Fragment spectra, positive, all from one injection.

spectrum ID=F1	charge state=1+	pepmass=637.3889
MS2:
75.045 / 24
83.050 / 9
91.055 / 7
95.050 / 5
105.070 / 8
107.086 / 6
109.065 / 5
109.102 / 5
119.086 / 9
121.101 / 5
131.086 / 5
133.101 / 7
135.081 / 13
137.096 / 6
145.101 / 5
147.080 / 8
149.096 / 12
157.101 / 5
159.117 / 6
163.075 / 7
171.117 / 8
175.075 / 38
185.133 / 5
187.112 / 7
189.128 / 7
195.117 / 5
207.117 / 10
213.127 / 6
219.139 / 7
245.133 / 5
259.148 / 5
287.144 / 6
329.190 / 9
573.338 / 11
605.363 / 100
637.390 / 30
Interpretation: Losses from the precursor: CH4O to 605.363. Candidate ion formulas, none certain: C42H53O5+, score 0.52. Top candidate: [M+H]+ of C42H52O5. If C42H53O5+: assigned ions: 605.363 C41H49O4+, 573.338 C40H45O3+, 329.190 C24H25O+, 287.144 C21H19O+, 259.148 C20H19+, 245.133 C19H17+, 219.139 C14H19O2+, 213.127 C15H17O+, 207.117 C16H15+, 195.117 C15H15+, 189.128 C13H17O+, 187.112 C13H15O+, 185.133 C14H17+, 175.075 C11H11O2+, 171.117 C13H15+, 163.075 C10H11O2+, 159.117 C12H15+, 157.101 C12H13+, 147.080 C10H11O+, 137.096 C9H13O+, 131.086 C10H11+, 119.086 C9H11+, 109.102 C8H13+, 109.065 C7H9O+, 107.086 C8H11+, 105.070 C8H9+, 95.050 C6H7O+, 91.055 C7H7+, 83.050 C5H7O+, 75.045 C3H7O2+. RT = 679 s

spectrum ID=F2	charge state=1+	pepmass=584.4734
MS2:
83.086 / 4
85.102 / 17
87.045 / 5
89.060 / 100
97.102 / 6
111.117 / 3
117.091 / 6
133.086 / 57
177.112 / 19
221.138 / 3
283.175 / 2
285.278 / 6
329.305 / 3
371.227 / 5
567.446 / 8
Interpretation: [M+NH4]+ of C30H62O9; a weak lead is CCCCCCCCCCCCCCOCCOCCOCCOCCOCCOCCOCCOCCO or something close to it. Estimated probability 0.65. RT = 678 s.
Peaks:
  83.086: C6H11+
  85.102: C6H13+
  87.045: C4H7O2+
  89.060: C4H9O2+
  97.102: C7H13+
  117.091: C6H13O2+
  177.112: C8H17O4+
  285.278: C18H37O2+
  371.227: C16H35O9+
  567.446: C30H63O9+ loss of NH3
Structure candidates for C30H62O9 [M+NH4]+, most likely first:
  CCCCCCCCCCCCCCOCCOCCOCCOCCOCCOCCOCCOCCO 65%
  none of these 35%

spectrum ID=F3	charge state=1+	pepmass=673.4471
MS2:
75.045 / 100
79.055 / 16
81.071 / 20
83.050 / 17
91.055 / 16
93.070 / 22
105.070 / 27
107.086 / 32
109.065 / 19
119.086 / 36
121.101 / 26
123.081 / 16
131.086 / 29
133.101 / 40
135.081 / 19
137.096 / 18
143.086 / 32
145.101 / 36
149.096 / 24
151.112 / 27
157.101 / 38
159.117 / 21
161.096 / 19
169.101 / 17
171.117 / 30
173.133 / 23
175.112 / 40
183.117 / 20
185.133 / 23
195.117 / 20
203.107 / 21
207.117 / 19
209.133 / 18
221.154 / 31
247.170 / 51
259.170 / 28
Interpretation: Ion formula probably C43H61O6+. Likely class: Prenol lipids. Estimated probability 0.84. RT = 685 s.
Peaks:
  75.045: C3H7O2+
  79.055: C6H7+
  81.071: C6H9+
  83.050: C5H7O+
  91.055: C7H7+
  93.070: C7H9+
  105.070: C8H9+
  107.086: C8H11+
  109.065: C7H9O+
  119.086: C9H11+
  131.086: C10H11+
  137.096: C9H13O+
  143.086: C11H11+
  151.112: C10H15O+
  157.101: C12H13+
  159.117: C12H15+
  161.096: C11H13O+
  169.101: C13H13+
  171.117: C13H15+
  173.133: C13H17+
  175.112: C12H15O+
  183.117: C14H15+
  185.133: C14H17+
  195.117: C15H15+
  203.107: C13H15O2+
  207.117: C16H15+
  209.133: C16H17+
  221.154: C14H21O2+
  247.170: C16H23O2+
  259.170: C17H23O2+

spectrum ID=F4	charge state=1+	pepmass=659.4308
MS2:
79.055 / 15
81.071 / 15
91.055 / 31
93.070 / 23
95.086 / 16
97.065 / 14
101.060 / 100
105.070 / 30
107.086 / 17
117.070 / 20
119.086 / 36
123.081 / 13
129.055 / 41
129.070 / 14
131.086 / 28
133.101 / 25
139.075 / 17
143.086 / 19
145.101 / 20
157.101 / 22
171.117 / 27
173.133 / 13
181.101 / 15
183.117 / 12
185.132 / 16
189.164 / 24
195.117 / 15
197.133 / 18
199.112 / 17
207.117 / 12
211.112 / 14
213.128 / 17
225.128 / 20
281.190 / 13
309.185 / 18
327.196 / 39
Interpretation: Ion formula probably C42H59O6+. Estimated probability 0.89. RT = 684 s.
Peaks:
  79.055: C6H7+
  81.071: C6H9+
  91.055: C7H7+
  93.070: C7H9+
  95.086: C7H11+
  97.065: C6H9O+
  101.060: C5H9O2+
  105.070: C8H9+
  107.086: C8H11+
  117.070: C9H9+
  119.086: C9H11+
  129.055: C6H9O3+
  129.070: C10H9+
  131.086: C10H11+
  139.075: C8H11O2+
  143.086: C11H11+
  157.101: C12H13+
  171.117: C13H15+
  173.133: C13H17+
  181.101: C14H13+
  183.117: C14H15+
  185.132: C14H17+
  189.164: C14H21+
  195.117: C15H15+
  197.133: C15H17+
  199.112: C14H15O+
  207.117: C16H15+
  211.112: C15H15O+
  213.128: C15H17O+
  225.128: C16H17O+
  281.190: C20H25O+
  309.185: C21H25O2+
  327.196: C21H27O3+

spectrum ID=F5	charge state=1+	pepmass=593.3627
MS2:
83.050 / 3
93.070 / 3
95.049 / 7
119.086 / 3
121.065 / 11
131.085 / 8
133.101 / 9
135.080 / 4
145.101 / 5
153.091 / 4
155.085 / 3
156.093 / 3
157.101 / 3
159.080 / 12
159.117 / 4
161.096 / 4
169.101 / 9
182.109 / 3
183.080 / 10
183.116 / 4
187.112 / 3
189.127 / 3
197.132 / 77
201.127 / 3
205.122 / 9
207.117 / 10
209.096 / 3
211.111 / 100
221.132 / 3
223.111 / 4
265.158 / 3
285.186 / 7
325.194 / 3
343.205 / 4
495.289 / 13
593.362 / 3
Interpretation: Ion formula probably C40H49O4+. Estimated probability 0.53. RT = 676 s.
Peaks:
  95.049: C6H7O+
  121.065: C8H9O+
  131.085: C10H11+
  159.080: C11H11O+
  161.096: C11H13O+
  169.101: C13H13+
  183.080: C13H11O+
  197.132: C15H17+
  205.122: C13H17O2+
  207.117: C16H15+
  211.111: C15H15O+
  223.111: C16H15O+
  285.186: C19H25O2+
  343.205: C25H27O+
  495.289: C34H39O3+ loss of C6H10O
  593.362: C40H49O4+ precursor

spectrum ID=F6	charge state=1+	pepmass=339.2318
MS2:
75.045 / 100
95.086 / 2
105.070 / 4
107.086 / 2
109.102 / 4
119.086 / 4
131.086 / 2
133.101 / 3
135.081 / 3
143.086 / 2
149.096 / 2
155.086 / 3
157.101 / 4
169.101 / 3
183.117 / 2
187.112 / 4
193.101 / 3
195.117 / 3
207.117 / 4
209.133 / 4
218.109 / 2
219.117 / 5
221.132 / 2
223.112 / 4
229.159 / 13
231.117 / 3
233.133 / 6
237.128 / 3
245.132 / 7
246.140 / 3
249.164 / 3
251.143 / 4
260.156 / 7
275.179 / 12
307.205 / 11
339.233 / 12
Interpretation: Ion formula probably C23H31O2+. This ion alone may not settle the call. Estimated probability 0.82. RT = 676 s.
Peaks:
  75.045: C3H7O2+
  105.070: C8H9+
  119.086: C9H11+
  157.101: C12H13+ loss of C11H18O2
  187.112: C13H15O+ loss of C10H16O
  207.117: C16H15+ loss of C7H16O2
  209.133: C16H17+ loss of C7H14O2
  229.159: C16H21O+ loss of C7H10O
  275.179: C21H23+ loss of C2H8O2
  307.205: C22H27O+ loss of CH4O
  339.233: C23H31O2+ precursor

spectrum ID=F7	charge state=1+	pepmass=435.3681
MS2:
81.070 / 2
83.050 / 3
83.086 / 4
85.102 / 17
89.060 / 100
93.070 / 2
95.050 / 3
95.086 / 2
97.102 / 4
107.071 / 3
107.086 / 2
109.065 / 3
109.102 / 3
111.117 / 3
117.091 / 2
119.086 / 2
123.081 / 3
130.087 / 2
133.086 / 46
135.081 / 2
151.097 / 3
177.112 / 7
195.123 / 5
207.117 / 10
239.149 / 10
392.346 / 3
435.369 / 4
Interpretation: [M+H]+ of C24H50O6; a weak lead is CCCCCCCCCCCCCCOCCOCCOCCOCCOCCO or something close to it. Likely class: Organooxygen compounds. Estimated probability 0.55. RT = 683 s.
Peaks:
  83.086: C6H11+
  85.102: C6H13+
  97.102: C7H13+
  195.123: C8H19O5+
  239.149: C10H23O6+ loss of C14H28
  435.369: C24H51O6+ precursor
Structure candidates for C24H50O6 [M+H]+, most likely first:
  CCCCCCCCCCCCCCOCCOCCOCCOCCOCCO 55%
  none of these 45%

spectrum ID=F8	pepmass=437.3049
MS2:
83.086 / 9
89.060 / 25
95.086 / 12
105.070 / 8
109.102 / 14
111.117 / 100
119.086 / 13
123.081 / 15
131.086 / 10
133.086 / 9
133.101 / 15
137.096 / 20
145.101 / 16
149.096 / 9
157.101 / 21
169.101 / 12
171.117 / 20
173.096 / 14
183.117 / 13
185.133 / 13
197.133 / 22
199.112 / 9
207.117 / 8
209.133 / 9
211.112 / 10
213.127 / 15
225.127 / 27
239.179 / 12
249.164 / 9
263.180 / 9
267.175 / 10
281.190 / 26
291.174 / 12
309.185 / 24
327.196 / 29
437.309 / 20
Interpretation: Ion formula probably C29H41O3+. Estimated probability 0.84. RT = 682 s.
Peaks:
  83.086: C6H11+
  95.086: C7H11+
  105.070: C8H9+
  109.102: C8H13+
  111.117: C8H15+
  119.086: C9H11+
  131.086: C10H11+
  137.096: C9H13O+
  157.101: C12H13+
  169.101: C13H13+
  171.117: C13H15+
  173.096: C12H13O+
  183.117: C14H15+
  185.133: C14H17+
  197.133: C15H17+
  199.112: C14H15O+
  207.117: C16H15+
  209.133: C16H17+
  211.112: C15H15O+
  213.127: C15H17O+
  225.127: C16H17O+
  239.179: C18H23+ loss of C11H18O3
  249.164: C19H21+ loss of C10H20O3
  263.180: C20H23+ loss of C9H18O3
  267.175: C19H23O+ loss of C10H18O2
  281.190: C20H25O+ loss of C9H16O2
  291.174: C21H23O+ loss of C8H18O2
  309.185: C21H25O2+ loss of C8H16O
  327.196: C21H27O3+ loss of C8H14
  437.309: C29H41O3+ precursor

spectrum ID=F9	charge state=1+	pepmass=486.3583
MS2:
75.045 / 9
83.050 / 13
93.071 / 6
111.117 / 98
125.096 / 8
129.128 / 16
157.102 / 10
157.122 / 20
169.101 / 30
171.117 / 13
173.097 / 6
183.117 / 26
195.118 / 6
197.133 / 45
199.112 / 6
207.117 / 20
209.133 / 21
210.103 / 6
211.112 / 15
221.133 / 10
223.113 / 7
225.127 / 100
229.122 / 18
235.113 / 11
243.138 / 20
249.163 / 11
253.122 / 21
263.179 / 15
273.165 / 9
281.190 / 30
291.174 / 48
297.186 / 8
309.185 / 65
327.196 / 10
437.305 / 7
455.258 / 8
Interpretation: Candidate ion formulas, none certain: C30H48NO4+, score 0.77. If C30H48NO4+: assigned ions: 437.305 C29H41O3+, 327.196 C21H27O3+, 297.186 C20H25O2+, 281.190 C20H25O+, 263.179 C20H23+, 253.122 C17H17O2+, 249.163 C19H21+, 243.138 C16H19O2+, 235.113 C17H15O+, 229.122 C15H17O2+, 225.127 C16H17O+, 223.113 C16H15O+, 221.133 C17H17+, 211.112 C15H15O+, 209.133 C16H17+, 207.117 C16H15+, 199.112 C14H15O+, 197.133 C15H17+, 195.118 C15H15+, 183.117 C14H15+, 173.097 C12H13O+, 171.117 C13H15+, 169.101 C13H13+, 157.122 C9H17O2+, 157.102 C12H13+, 129.128 C8H17O+, 125.096 C8H13O+, 111.117 C8H15+, 93.071 C7H9+, 83.050 C5H7O+, 75.045 C3H7O2+. RT = 685 s

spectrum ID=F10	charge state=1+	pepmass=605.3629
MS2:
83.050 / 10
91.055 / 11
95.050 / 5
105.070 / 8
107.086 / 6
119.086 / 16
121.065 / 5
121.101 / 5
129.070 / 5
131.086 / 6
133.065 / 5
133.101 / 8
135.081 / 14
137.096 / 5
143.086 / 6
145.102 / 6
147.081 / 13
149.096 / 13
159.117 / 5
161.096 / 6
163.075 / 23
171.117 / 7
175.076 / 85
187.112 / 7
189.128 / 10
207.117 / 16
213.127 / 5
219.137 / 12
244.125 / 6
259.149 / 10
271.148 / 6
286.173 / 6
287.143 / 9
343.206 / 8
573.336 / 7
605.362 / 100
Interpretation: Candidate ion formulas, none certain: C41H49O4+, score 0.64. Top candidate: [M+H]+ of C41H48O4. If C41H49O4+: fragment formulas: 573.336 C40H45O3+, 343.206 C25H27O+, 287.143 C21H19O+, 271.148 C21H19+, 259.149 C20H19+, 219.137 C14H19O2+, 213.127 C15H17O+, 207.117 C16H15+, 189.128 C13H17O+, 187.112 C13H15O+, 175.076 C11H11O2+, 171.117 C13H15+, 163.075 C10H11O2+, 161.096 C11H13O+, 159.117 C12H15+, 147.081 C10H11O+, 143.086 C11H11+, 137.096 C9H13O+, 133.065 C9H9O+, 131.086 C10H11+, 129.070 C10H9+, 121.065 C8H9O+, 119.086 C9H11+, 107.086 C8H11+, 105.070 C8H9+, 95.050 C6H7O+, 91.055 C7H7+, 83.050 C5H7O+. RT = 680 s

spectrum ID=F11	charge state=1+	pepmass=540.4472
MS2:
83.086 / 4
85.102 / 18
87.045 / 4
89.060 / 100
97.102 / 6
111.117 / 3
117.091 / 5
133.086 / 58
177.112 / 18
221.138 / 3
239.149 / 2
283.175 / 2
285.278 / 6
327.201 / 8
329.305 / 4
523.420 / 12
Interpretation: [M+NH4]+ of C28H58O8; a weak lead is CCCCCCCCCCCCCCOCCOCCOCCOCCOCCOCCOCCO or something close to it. Estimated probability 0.53. RT = 679 s.
Peaks:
  83.086: C6H11+
  85.102: C6H13+
  97.102: C7H13+
  117.091: C6H13O2+
  285.278: C18H37O2+
  327.201: C14H31O8+
  523.420: C28H59O8+ loss of NH3
Structure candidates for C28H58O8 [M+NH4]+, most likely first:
  CCCCCCCCCCCCCCOCCOCCOCCOCCOCCOCCOCCO 53%
  none of these 47%

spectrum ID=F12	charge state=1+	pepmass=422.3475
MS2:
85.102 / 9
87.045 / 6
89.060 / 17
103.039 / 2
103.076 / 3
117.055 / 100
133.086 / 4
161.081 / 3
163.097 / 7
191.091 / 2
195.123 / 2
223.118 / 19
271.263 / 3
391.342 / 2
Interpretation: [M+NH4]+ of C22H44O6; a weak lead is methyl 2-[2-[2-(2-tridecoxyethoxy)ethoxy]ethoxy]acetate, CCCCCCCCCCCCCOCCOCCOCCOCC(=O)OC or something close to it. Estimated probability 0.62. RT = 681 s.
Peaks:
  85.102: C6H13+
  87.045: C4H7O2+
  117.055: C5H9O3+
  163.097: C7H15O4+
  223.118: C9H19O6+ loss of C13H29N
Structure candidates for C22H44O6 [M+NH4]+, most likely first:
  methyl 2-[2-[2-(2-tridecoxyethoxy)ethoxy]ethoxy]acetate, CCCCCCCCCCCCCOCCOCCOCCOCC(=O)OC 62%
  none of these 38%

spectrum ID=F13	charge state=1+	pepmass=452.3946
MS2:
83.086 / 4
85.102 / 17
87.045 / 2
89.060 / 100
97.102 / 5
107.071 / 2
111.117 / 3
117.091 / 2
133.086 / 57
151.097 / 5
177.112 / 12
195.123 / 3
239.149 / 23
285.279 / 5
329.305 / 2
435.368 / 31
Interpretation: [M+NH4]+ of C24H50O6; probably CCCCCCCCCCCCCCOCCOCCOCCOCCOCCO or a near isomer. Likely class: Organooxygen compounds. Estimated probability 0.73. RT = 684 s.
Peaks:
  85.102: C6H13+
  97.102: C7H13+
  151.097: C6H15O4+
  239.149: C10H23O6+
  435.368: C24H51O6+ loss of NH3
Structure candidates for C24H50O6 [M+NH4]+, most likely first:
  CCCCCCCCCCCCCCOCCOCCOCCOCCOCCO 73%
  none of these 27%

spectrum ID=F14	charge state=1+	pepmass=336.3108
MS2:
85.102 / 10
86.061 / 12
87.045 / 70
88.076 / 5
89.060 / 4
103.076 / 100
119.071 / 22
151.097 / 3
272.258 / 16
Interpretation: Ion formula probably C18H42NO4+. Estimated probability 0.55. RT = 684 s.
Peaks:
  85.102: C6H13+
  87.045: C4H7O2+
  103.076: C5H11O2+
  119.071: C5H11O3+
  272.258: C16H34NO2+ loss of C2H8O2

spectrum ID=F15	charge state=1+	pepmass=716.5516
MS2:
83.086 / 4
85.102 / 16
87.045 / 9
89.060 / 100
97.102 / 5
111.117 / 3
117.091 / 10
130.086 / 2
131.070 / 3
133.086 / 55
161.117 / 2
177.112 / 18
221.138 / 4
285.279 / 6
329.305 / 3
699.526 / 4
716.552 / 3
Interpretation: [M+NH4]+ of C36H74O12; a weak lead is CCCCCCCCCCCCCCOCCOCCOCCOCCOCCOCCOCCOCCOCCOCCOCCO or something close to it. Likely class: Organooxygen compounds. Estimated probability 0.69. RT = 677 s.
Peaks:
  85.102: C6H13+
  87.045: C4H7O2+
  89.060: C4H9O2+
  97.102: C7H13+
  117.091: C6H13O2+
  177.112: C8H17O4+
  285.279: C18H37O2+
  716.552: C36H78NO12+ precursor
Structure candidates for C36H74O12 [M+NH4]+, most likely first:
  CCCCCCCCCCCCCCOCCOCCOCCOCCOCCOCCOCCOCCOCCOCCOCCO 69%
  none of these 31%

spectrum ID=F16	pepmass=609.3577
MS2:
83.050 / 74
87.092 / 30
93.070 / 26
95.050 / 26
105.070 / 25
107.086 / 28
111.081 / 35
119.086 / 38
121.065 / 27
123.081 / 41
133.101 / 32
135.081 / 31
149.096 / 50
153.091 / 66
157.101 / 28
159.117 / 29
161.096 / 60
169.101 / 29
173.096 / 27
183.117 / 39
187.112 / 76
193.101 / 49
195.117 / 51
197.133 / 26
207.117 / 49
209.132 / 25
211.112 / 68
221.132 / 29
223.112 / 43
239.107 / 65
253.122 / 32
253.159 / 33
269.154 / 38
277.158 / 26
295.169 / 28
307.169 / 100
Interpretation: Low-mass fragments fit 169.101 C13H13+, 159.117 C12H15+, 157.101 C12H13+, 121.065 C8H9O+, 119.086 C9H11+, 111.081 C7H11O+, 107.086 C8H11+, 105.070 C8H9+, 95.050 C6H7O+, 93.070 C7H9+, 87.092 C4H11N2+. RT = 679 s

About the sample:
Organism listed for the study: Bacillariophyta
Instrument: Q Exactive
Preparation in this study: Culture extracts concentrated by PPL solid-phase extraction; analysed on a Q Exactive LC-MS.
Extract: PPL solid-phase extraction
Project: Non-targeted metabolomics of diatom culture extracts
